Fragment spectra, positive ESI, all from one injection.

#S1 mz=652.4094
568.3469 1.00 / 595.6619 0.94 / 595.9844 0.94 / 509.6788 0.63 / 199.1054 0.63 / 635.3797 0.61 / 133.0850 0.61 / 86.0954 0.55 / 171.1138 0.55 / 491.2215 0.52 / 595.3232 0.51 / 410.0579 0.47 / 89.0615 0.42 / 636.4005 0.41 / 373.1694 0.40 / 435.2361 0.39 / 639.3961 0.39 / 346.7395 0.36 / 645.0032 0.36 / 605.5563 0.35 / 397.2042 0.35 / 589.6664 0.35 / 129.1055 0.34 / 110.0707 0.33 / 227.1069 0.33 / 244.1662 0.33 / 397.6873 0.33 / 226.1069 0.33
Best ion formula, uncertain: C28H62NO15+. This scan alone may not settle the call. Much of the strong signal is not assigned to this ion. RT = 207 s

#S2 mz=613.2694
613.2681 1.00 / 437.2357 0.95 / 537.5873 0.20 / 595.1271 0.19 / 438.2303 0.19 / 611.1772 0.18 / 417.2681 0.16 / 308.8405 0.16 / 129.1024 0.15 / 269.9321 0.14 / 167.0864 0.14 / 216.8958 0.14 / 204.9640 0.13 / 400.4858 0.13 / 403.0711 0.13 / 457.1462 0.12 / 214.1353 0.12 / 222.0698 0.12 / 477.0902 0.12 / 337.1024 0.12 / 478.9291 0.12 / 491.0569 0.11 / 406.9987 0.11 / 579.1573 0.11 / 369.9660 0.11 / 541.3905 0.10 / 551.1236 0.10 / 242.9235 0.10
Low-mass fragments fit 167.0864 C13H11+, 129.1024 C6H13N2O+. RT = 167 s

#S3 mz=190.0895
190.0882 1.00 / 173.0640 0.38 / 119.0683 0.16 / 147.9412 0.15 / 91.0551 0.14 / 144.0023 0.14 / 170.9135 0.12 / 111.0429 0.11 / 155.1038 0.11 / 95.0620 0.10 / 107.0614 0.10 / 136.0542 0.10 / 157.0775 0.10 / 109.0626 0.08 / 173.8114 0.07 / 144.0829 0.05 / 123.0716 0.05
Precursor loses NH3 to 173.0640, CH2O2 to 144.0829. RT = 150 s

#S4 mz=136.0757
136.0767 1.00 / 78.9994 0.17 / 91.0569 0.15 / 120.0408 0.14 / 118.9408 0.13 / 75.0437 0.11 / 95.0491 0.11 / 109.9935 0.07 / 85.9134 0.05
Ion formula C8H10NO+; adduct and structure open. RT = 62 s

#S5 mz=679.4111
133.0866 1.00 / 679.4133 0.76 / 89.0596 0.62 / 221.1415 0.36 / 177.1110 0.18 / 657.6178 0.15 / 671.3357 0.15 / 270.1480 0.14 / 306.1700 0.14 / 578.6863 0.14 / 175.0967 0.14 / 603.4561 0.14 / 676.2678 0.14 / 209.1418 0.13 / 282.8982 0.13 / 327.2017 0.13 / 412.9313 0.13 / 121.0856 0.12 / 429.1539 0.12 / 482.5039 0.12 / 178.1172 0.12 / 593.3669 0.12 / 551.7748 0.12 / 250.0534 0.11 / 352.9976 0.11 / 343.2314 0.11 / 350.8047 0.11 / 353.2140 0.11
Fragment formulas: 175.0967 C8H15O4+, 133.0866 C6H13O3+, 89.0596 C4H9O2+. [M+H]+ of C30H62O16, probably HO-PEG15-OH, OCCOCCOCCOCCOCCOCCOCCOCCOCCOCCOCCOCCOCCOCCOCCO. RT = 217 s

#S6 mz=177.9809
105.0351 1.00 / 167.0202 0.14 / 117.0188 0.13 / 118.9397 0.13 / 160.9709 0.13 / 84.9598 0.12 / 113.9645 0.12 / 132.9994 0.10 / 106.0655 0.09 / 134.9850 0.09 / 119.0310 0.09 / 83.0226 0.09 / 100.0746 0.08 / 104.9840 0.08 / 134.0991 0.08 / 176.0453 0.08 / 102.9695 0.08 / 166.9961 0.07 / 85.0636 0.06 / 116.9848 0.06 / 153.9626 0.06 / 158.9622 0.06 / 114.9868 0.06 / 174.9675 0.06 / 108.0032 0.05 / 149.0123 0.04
Precursor loses CH2O2 + H2O to 113.9645. Best ion formula, uncertain: C4H4NO5S+. Another ion of the same compound would help confirm this. Much of the strong signal is not assigned to this ion. RT = 90 s

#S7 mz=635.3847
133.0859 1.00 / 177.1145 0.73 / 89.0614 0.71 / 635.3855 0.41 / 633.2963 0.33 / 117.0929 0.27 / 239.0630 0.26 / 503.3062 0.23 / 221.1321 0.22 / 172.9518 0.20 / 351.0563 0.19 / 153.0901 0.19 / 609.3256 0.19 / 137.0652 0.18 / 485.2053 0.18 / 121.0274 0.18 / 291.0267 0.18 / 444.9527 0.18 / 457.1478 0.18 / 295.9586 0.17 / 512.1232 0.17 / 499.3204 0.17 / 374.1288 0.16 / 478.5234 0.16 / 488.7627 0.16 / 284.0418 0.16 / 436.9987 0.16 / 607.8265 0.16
[M+H]+ of C28H58O15, probably HO-PEG14-OH, OCCOCCOCCOCCOCCOCCOCCOCCOCCOCCOCCOCCOCCOCCO. Much of the strong signal is not assigned to this ion. RT = 213 s

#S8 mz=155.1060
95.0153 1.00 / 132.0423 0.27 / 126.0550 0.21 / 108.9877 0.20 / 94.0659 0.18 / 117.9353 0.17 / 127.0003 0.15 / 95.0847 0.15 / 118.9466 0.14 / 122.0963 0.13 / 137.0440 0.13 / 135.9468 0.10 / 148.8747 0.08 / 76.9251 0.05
Precursor loses C2H4O2 to 95.0847. Low-mass fragments fit 94.0659 C6H8N+. RT = 51 s

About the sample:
Organism: Homo sapiens
MS platform: maXis 4G
Preparation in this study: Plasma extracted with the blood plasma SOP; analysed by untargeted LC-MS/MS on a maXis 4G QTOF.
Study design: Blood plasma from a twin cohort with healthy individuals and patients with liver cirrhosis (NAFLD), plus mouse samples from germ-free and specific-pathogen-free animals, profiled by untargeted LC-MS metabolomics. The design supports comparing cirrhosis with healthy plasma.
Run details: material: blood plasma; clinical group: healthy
Project: Nobel twin study blood plasma
